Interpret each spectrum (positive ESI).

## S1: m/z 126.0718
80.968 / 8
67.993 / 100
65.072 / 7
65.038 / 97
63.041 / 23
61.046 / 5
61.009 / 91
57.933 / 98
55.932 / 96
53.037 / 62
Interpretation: Reads as inorganic or metal-containing ion. This scan alone may not settle the call. Estimated probability 0.76. Retention time: 22.0 min.

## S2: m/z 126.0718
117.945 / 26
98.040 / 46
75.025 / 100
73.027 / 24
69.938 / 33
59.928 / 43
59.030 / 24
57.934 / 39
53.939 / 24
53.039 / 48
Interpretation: Reads as inorganic or metal-containing ion. This scan alone may not settle the call. Estimated probability 0.67. Retention time: 22.1 min.

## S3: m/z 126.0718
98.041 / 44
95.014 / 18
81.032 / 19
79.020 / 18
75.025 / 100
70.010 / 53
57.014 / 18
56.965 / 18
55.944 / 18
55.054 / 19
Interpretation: Reads as inorganic or metal-containing ion. This scan alone may not settle the call. Estimated probability 0.78. Retention time: 21.9 min.

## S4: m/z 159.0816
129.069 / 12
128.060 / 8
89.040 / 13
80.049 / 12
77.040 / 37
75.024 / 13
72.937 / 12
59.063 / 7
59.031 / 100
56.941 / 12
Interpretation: No confident formula. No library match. Retention time: 22.3 min.

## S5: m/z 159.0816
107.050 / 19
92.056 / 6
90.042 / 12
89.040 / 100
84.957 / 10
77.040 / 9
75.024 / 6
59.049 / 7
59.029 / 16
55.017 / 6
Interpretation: By mass alone: 59.049 C3H7O+, 55.017 C3H3O+. Ranked ion formulas (unconfirmed): C8H15OS+ (28% of fragment height). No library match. Retention time: 22.3 min.

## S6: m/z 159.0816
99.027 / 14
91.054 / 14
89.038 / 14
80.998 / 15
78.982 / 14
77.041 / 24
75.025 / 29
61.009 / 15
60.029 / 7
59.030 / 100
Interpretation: By mass alone: 91.054 C7H7+, 89.038 C7H5+. No confident formula. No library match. Retention time: 22.1 min.

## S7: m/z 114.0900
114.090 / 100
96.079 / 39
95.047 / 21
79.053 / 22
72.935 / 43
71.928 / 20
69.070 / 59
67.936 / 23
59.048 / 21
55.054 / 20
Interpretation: C6H12NO+; most likely C6H11NO as [M+H]+. No structure assigned. Retention time: 21.9 min.

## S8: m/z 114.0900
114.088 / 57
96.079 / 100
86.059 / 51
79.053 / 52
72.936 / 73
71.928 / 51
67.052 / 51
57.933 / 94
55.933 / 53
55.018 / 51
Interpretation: Precursor loses H2O to 96.079, C2H4 to 86.059, H2O + NH3 to 79.053. By mass alone: 86.059 C4H8NO+, 55.018 C3H3O+. No confident formula. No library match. Retention time: 22.0 min.

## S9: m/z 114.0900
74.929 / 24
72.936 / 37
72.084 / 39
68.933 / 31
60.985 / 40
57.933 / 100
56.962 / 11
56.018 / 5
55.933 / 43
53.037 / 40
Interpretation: Reads as inorganic or metal-containing ion. Estimated probability 0.80. Retention time: 22.2 min.

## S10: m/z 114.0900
114.089 / 100 <precursor>
96.080 / 38 <C6H10N+ loss of H2O>
91.054 / 74
80.048 / 37
79.051 / 39
70.064 / 38 <C4H8N+ loss of C2H4O>
69.069 / 56 <C5H9+ loss of CH3NO>
55.936 / 52
55.054 / 81 <C4H7+ loss of C2H5NO>
53.038 / 38 <C4H5+ loss of C2H7NO>
Interpretation: C6H12NO+; most likely C6H11NO as [M+H]+. No structure assigned. Estimated probability 0.81. Retention time: 21.9 min.
Chance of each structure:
- Caprolactam, OC1=NCCCCC1 as [M+H]+ 11%
- Leucine, CC(C)CC(N)C(=O)O as [M+H-H2O]+ 5%
- 2-azabicyclo[3.2.0]heptan-6-ol, OC1CC2NCCC12 as [M+H]+ 3%
- something else 81%

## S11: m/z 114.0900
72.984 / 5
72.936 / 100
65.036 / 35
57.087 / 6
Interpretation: Ion formula probably C6H12NO+. Some main peaks are unassigned, so the spectrum may be mixed. Retention time: 21.9 min.

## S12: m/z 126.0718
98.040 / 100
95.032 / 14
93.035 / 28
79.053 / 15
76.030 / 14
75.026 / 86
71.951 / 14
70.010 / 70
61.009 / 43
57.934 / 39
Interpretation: Reads as inorganic or metal-containing ion. This scan alone may not settle the call. Estimated probability 0.77. Retention time: 22.0 min.

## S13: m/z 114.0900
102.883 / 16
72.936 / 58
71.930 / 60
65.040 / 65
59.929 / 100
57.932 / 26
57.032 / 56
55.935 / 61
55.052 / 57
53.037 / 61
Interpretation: Ion formula probably C6H12NO+. Some main peaks are unassigned, so the spectrum may be mixed. Retention time: 22.0 min.

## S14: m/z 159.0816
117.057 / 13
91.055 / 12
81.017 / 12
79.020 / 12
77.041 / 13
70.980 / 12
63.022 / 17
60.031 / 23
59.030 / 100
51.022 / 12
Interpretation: No confident formula. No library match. Retention time: 22.3 min.

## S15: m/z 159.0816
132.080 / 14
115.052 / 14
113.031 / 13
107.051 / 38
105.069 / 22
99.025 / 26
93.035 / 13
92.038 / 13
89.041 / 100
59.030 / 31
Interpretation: No confident formula. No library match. Retention time: 22.2 min.

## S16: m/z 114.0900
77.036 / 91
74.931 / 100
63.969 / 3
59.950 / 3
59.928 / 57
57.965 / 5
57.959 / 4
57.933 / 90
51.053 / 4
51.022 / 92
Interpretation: Ion formula probably C6H12NO+. This scan alone may not settle the call. Some main peaks are unassigned, so the spectrum may be mixed. Retention time: 22.1 min.

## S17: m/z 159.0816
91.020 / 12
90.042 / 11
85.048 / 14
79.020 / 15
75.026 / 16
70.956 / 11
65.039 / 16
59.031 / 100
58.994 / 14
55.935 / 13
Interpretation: Precursor loses C5H8 to 91.020. By mass alone: 65.039 C5H5+. No confident formula. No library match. Retention time: 22.0 min.

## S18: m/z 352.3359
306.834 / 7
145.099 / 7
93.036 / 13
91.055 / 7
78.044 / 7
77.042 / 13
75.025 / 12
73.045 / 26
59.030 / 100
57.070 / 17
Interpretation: By mass alone: 57.070 C4H9+. No confident formula. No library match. Retention time: 22.3 min.

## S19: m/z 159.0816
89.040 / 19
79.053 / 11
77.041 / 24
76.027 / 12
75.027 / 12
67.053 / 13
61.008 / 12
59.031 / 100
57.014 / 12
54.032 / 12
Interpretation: By mass alone: 67.053 C5H7+. No confident formula. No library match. Retention time: 22.0 min.

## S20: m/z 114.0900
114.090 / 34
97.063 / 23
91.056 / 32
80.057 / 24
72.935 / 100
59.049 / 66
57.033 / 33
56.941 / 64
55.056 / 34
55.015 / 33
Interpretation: Ion formula probably C6H12NO+. Some main peaks are unassigned, so the spectrum may be mixed. Retention time: 22.1 min.

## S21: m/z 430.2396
430.238 / 30 <precursor>
242.140 / 3
217.123 / 9
216.183 / 4
216.120 / 100 <C10H18NO4+>
176.088 / 8
159.063 / 9 <C7H11O4+ (*CCOC(=O)CCC(=O)OC)>
123.115 / 24 <C9H15+>
102.092 / 3
99.041 / 2
Interpretation: Likely COC(=O)CCC(=O)OCCN1C(C)(C)CC(OC(=O)CCC(=O)OC)CC1(C)C (C21H35NO8, [M+H]+). Estimated probability 0.77. Retention time: 22.4 min.
Chance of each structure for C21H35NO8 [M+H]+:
- COC(=O)CCC(=O)OCCN1C(C)(C)CC(OC(=O)CCC(=O)OC)CC1(C)C 77%
- something else 23%

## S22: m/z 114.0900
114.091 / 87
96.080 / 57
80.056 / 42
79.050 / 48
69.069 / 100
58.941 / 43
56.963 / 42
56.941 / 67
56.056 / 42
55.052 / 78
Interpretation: C6H12NO+; most likely C6H11NO as [M+H]+. No structure assigned. Some main peaks are unassigned, so the spectrum may be mixed. Retention time: 22.2 min.

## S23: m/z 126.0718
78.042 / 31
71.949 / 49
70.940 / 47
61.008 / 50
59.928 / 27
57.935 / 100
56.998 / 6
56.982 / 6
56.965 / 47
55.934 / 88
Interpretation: Reads as inorganic or metal-containing ion. Estimated probability 0.80. Retention time: 21.9 min.

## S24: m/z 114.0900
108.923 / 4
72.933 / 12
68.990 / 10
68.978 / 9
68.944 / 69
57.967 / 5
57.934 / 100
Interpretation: Ion formula probably C6H12NO+. This scan alone may not settle the call. Some main peaks are unassigned, so the spectrum may be mixed. Retention time: 22.3 min.

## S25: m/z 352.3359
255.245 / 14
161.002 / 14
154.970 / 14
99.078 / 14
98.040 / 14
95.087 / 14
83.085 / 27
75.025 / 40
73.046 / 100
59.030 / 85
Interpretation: By mass alone: 83.085 C6H11+. No confident formula. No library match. Retention time: 22.3 min.

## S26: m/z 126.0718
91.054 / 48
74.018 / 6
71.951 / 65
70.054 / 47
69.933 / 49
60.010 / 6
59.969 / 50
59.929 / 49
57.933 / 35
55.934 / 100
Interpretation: Reads as inorganic or metal-containing ion. This scan alone may not settle the call. Estimated probability 0.70. Retention time: 22.1 min.

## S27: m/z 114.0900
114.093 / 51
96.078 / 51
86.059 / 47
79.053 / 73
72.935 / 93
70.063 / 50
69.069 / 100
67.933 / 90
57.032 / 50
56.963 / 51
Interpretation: Precursor loses C2H4 to 86.059, H2O + NH3 to 79.053, CH3NO to 69.069. By mass alone: 86.059 C4H8NO+, 69.069 C5H9+. No confident formula. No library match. Retention time: 22.3 min.

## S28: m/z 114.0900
79.090 / 7
79.078 / 5
79.053 / 100 <C6H7+ loss of H2O + NH3>
57.954 / 3
57.933 / 89
55.968 / 3
55.932 / 89
51.053 / 8
51.023 / 98 <C4H3+ loss of C2H9NO>
Interpretation: Ion formula probably C6H12NO+. Estimated probability 0.75. Retention time: 21.9 min.

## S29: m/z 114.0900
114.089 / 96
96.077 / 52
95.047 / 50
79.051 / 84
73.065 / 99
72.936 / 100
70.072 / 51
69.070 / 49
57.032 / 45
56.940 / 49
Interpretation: By mass alone: 69.070 C5H9+. No confident formula. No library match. Retention time: 22.4 min.

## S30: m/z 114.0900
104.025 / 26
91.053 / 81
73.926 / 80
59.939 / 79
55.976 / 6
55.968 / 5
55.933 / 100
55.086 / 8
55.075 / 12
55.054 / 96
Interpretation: Composition C6H12NO+; not identified further. This scan alone may not settle the call. Some main peaks are unassigned, so the spectrum may be mixed. Retention time: 22.4 min.

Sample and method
Instrument: 6520 Quadrupole Time-of-Flight LC/MS
Run type: blank
Title: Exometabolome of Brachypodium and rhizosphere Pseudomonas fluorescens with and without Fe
